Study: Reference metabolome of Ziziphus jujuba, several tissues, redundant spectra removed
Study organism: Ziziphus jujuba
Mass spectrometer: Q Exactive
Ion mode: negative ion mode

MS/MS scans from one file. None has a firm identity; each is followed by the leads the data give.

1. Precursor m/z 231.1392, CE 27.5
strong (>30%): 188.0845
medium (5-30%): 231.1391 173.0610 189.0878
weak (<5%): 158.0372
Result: Tentative composition C15H19O2-. Estimated probability 0.83.
Peak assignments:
  231.1391 C15H19O2- precursor
  188.0845 C12H12O2-•
  173.0610 C11H9O2- loss of C4H10

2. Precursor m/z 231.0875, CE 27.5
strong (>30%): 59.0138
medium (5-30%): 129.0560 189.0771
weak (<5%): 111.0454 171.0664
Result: Ion C10H15O6-, likely [M-H]- of C10H16O6; structure open. Estimated probability 0.79.
Peak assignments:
  189.0771 C8H13O5- loss of C2H2O
  129.0560 C6H9O3-
  59.0138 C2H3O2-

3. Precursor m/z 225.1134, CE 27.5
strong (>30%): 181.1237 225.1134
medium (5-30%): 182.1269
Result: Tentative composition C12H17O4-. Estimated probability 0.81.
Peak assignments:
  225.1134 C12H17O4- precursor
  181.1237 C11H17O2- loss of CO2
